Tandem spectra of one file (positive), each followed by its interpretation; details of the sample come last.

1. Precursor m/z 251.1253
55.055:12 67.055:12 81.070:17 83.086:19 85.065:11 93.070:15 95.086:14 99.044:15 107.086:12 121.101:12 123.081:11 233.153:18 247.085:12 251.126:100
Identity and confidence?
Best ion formula, uncertain: C12H20NaO4+. RT 2.8 min.
Peak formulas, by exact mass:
- 55.055 = C4H7+
- 67.055 = C5H7+
- 81.070 = C6H9+
- 83.086 = C6H11+
- 85.065 = C5H9O+
- 93.070 = C7H9+
- 95.086 = C7H11+
- 99.044 = C5H7O2+
- 107.086 = C8H11+
- 121.101 = C9H13+
- 123.081 = C8H11O+
- 251.126 = C12H20NaO4+ precursor

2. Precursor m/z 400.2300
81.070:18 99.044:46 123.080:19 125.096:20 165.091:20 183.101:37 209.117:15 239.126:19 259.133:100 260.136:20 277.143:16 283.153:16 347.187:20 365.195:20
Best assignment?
Best ion formula, uncertain: C20H34NO7+. This scan alone may not settle the call. RT 2.8 min.
Peak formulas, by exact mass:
- 81.070 = C6H9+
- 99.044 = C5H7O2+
- 123.080 = C8H11O+
- 125.096 = C8H13O+
- 165.091 = C10H13O2+
- 183.101 = C10H15O3+
- 209.117 = C12H17O3+
- 283.153 = C15H23O5+
- 347.187 = C20H27O5+ (loss of 2 H2O + NH3)
- 365.195 = C20H29O6+ (loss of H2O + NH3)

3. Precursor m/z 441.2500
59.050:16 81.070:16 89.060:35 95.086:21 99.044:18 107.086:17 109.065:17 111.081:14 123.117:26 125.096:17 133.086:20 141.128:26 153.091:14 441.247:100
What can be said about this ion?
Formula candidates: C23H37O8+ 0.31. Fragments with one fitting formula: 141.128 C9H17O+, 133.086 C6H13O3+, 123.117 C9H15+, 107.086 C8H11+, 95.086 C7H11+, 89.060 C4H9O2+, 81.070 C6H9+, 59.050 C3H7O+. Often a marker: 133.086 (polyethylene glycol unit), 89.060 (polyethylene glycol unit); isomers are possible. RT 2.8 min.

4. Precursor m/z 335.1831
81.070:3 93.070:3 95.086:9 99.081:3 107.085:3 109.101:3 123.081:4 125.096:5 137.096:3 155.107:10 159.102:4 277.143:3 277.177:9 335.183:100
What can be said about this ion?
Best ion formula, uncertain: C17H28NaO5+. RT 2.8 min.
Peak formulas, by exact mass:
- 81.070 = C6H9+
- 93.070 = C7H9+
- 95.086 = C7H11+
- 99.081 = C6H11O+
- 107.085 = C8H11+
- 109.101 = C8H13+
- 123.081 = C8H11O+
- 125.096 = C8H13O+
- 137.096 = C9H13O+
- 155.107 = C9H15O2+
- 159.102 = C8H15O3+
- 277.177 = C15H26NaO3+ (loss of C2H2O2)
- 335.183 = C17H28NaO5+ precursor

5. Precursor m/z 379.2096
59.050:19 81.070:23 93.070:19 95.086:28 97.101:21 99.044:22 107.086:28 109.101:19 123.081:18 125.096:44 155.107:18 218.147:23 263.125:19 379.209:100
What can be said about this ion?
Best ion formula, uncertain: C19H32NaO6+. This ion alone may not settle the call. RT 2.8 min.
Peak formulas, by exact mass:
- 59.050 = C3H7O+
- 81.070 = C6H9+
- 93.070 = C7H9+
- 95.086 = C7H11+
- 97.101 = C7H13+
- 99.044 = C5H7O2+
- 107.086 = C8H11+
- 109.101 = C8H13+
- 123.081 = C8H11O+
- 125.096 = C8H13O+
- 155.107 = C9H15O2+
- 263.125 = C13H20NaO4+
- 379.209 = C19H32NaO6+ precursor

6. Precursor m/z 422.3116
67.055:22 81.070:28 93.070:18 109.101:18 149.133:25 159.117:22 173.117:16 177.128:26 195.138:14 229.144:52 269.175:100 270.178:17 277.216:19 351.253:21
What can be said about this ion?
The ion is C21H44NO7+. Likely class: Fatty Acyls. RT 2.8 min.
Peak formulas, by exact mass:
- 67.055 = C5H7+
- 81.070 = C6H9+
- 93.070 = C7H9+
- 109.101 = C8H13+
- 149.133 = C11H17+
- 159.117 = C12H15+
- 173.117 = C9H17O3+
- 177.128 = C12H17O+
- 195.138 = C12H19O2+
- 229.144 = C12H21O4+
- 277.216 = C18H29O2+
- 351.253 = C21H35O4+ (loss of H9NO3)

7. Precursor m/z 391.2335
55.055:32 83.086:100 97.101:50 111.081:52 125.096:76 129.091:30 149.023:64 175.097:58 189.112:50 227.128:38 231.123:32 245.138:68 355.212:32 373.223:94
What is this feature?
Best ion formula, uncertain: C19H35O8+. RT 2.8 min.
Peak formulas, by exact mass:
- 55.055 = C4H7+
- 83.086 = C6H11+
- 97.101 = C7H13+
- 111.081 = C7H11O+
- 125.096 = C8H13O+
- 129.091 = C7H13O2+
- 149.023 = C8H5O3+
- 175.097 = C8H15O4+
- 189.112 = C9H17O4+
- 227.128 = C12H19O4+
- 231.123 = C11H19O5+
- 245.138 = C12H21O5+
- 355.212 = C19H31O6+ (loss of 2 H2O)
- 373.223 = C19H33O7+ (loss of H2O)

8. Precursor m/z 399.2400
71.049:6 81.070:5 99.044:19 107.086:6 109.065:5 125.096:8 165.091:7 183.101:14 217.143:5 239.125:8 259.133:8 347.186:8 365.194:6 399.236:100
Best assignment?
Best ion formula, uncertain: C21H35O7+. This scan alone may not settle the call. RT 2.8 min.
Peak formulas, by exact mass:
- 71.049 = C4H7O+
- 81.070 = C6H9+
- 99.044 = C5H7O2+
- 107.086 = C8H11+
- 109.065 = C7H9O+
- 125.096 = C8H13O+
- 165.091 = C10H13O2+
- 183.101 = C10H15O3+
- 217.143 = C11H21O4+
- 347.186 = C20H27O5+ (loss of CH8O2)
- 365.194 = C20H29O6+ (loss of CH6O)
- 399.236 = C21H35O7+ precursor

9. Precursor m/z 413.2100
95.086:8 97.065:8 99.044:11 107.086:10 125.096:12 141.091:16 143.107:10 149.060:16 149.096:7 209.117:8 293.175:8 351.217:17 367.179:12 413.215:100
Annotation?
Formula candidates: C20H33N2O5S+ 0.24; C21H34O6P+ 0.17. Fragments with one fitting formula: 107.086 C8H11+, 95.086 C7H11+. RT 2.8 min.

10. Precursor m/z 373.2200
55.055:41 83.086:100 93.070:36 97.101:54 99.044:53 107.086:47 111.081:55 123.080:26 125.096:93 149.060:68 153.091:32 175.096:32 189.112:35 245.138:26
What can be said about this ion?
Best ion formula, uncertain: C19H33O7+. RT 2.8 min.
Peak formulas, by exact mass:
- 55.055 = C4H7+
- 83.086 = C6H11+
- 93.070 = C7H9+
- 97.101 = C7H13+
- 99.044 = C5H7O2+
- 107.086 = C8H11+
- 111.081 = C7H11O+
- 123.080 = C8H11O+
- 125.096 = C8H13O+
- 149.060 = C9H9O2+
- 153.091 = C9H13O2+
- 175.096 = C8H15O4+
- 189.112 = C9H17O4+
- 245.138 = C12H21O5+

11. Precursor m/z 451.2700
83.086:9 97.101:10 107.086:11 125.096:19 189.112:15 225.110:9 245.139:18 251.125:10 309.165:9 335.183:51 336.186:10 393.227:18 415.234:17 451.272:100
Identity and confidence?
Best ion formula, uncertain: C25H39O7+. This scan alone may not settle the call. RT 2.9 min.
Peak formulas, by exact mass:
- 83.086 = C6H11+
- 97.101 = C7H13+
- 107.086 = C8H11+
- 125.096 = C8H13O+
- 189.112 = C9H17O4+
- 245.139 = C12H21O5+
- 393.227 = C22H33O6+ (loss of C3H6O)
- 451.272 = C25H39O7+ precursor

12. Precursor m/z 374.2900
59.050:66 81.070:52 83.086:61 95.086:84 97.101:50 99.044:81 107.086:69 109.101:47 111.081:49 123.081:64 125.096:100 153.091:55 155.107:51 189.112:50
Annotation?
Ion C20H40NO5+, likely [M+NH4]+ of C20H36O5; structure open. This scan alone may not settle the call. RT 2.9 min.
Peak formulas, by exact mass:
- 59.050 = C3H7O+
- 81.070 = C6H9+
- 83.086 = C6H11+
- 95.086 = C7H11+
- 97.101 = C7H13+
- 99.044 = C5H7O2+
- 107.086 = C8H11+
- 109.101 = C8H13+
- 111.081 = C7H11O+
- 123.081 = C8H11O+
- 125.096 = C8H13O+
- 153.091 = C9H13O2+
- 155.107 = C9H15O2+
- 189.112 = C9H17O4+

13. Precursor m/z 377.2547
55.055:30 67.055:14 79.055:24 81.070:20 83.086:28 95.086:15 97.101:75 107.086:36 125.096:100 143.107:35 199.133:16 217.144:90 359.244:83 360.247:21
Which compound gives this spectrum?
Best ion formula, uncertain: C19H37O7+. RT 2.9 min.
Peak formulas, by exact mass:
- 55.055 = C4H7+
- 67.055 = C5H7+
- 79.055 = C6H7+
- 81.070 = C6H9+
- 83.086 = C6H11+
- 95.086 = C7H11+
- 97.101 = C7H13+
- 107.086 = C8H11+
- 125.096 = C8H13O+
- 143.107 = C8H15O2+
- 199.133 = C11H19O3+
- 217.144 = C11H21O4+
- 359.244 = C19H35O6+ (loss of H2O)

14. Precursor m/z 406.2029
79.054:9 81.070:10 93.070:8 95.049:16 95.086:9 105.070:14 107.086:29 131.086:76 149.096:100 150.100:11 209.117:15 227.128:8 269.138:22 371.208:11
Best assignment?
Fragments with one fitting formula: 131.086 C10H11+, 107.086 C8H11+, 105.070 C8H9+, 95.086 C7H11+, 93.070 C7H9+, 81.070 C6H9+, 79.054 C6H7+. RT 2.9 min.

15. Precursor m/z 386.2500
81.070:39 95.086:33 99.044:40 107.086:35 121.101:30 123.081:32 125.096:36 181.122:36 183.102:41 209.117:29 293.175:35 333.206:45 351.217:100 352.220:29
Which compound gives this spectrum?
Fragments with one fitting formula: 121.101 C9H13+, 107.086 C8H11+, 95.086 C7H11+, 81.070 C6H9+. RT 2.9 min.

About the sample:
Organism: Homo sapiens
Instrument: Q Exactive
Study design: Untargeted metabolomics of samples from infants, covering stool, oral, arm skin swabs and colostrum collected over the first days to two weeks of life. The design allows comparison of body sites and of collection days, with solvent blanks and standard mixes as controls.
This injection: time: day 6; method: C18 reverse phase, positive ESI, Q Exactive; material: oral cavity swab; extract: ethanol-water (9:1)
Keywords: SEED, untargeted metabolomics, fecal
MassIVE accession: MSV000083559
